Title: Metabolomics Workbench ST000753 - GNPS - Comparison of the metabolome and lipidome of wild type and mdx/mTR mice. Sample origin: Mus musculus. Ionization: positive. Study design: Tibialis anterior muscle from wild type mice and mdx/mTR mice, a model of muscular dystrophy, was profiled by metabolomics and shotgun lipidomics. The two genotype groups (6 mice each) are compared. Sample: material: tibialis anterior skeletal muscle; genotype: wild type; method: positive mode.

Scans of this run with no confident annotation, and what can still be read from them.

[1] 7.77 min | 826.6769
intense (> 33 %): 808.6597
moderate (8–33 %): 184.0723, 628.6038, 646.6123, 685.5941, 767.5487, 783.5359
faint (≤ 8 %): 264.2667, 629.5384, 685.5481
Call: Losses from the precursor: C6H12O6 to 646.6123. Peaks explained: 646.6123 C42H80NO3+, 628.6038 C42H78NO2+. The ion is C48H92NO9+.

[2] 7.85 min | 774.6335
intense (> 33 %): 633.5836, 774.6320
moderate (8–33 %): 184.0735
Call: Probably PC O-36:1, C44H88NO7P, as [M+H]+. This scan alone may not settle the call.

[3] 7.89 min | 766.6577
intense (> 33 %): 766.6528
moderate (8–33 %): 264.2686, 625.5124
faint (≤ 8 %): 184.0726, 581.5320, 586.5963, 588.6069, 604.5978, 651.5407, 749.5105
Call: Losses from the precursor: C6H12O6 to 586.5963. Fragments: 588.6069 C40H78NO+, 264.2686 C18H34N+. C46H88NO7+; most likely C46H89NO8 as [M+H-H2O]+. No structure assigned.

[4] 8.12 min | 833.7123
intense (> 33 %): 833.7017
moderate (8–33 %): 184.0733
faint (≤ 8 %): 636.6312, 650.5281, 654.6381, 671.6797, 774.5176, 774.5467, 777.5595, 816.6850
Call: Losses from the precursor: NH3 to 816.6850. Fragments: 816.6850 C47H95NO7P+, 654.6381 C41H84NO4+, 184.0733 C5H15NO4P+. Probably PC O-39:1, C47H94NO7P, as [M+NH4]+.

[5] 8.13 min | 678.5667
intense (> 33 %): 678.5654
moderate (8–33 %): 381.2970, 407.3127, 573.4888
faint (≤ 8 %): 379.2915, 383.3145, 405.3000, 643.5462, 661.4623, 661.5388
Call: Losses from the precursor: NH3 to 661.5388. The ion is C41H76NO6+. This scan alone may not settle the call.

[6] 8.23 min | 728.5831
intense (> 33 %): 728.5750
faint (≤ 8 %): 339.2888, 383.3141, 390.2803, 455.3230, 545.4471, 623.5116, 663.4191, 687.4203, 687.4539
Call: No annotation.

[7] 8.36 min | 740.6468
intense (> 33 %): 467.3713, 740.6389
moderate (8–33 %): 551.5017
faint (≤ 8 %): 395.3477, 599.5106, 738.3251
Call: Tentative composition C44H86NO7+.

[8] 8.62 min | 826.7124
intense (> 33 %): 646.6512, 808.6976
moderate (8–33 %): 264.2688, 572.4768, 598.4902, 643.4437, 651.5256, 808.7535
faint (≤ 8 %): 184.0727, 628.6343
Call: Losses from the precursor: H2O to 808.6976, C6H12O6 to 646.6512. Fragments: 808.6976 C49H94NO7+, 646.6512 C43H84NO2+, 264.2688 C18H34N+. C49H96NO8+; most likely C49H95NO8 as [M+H]+. No structure assigned. Likely class: Sphingolipids.
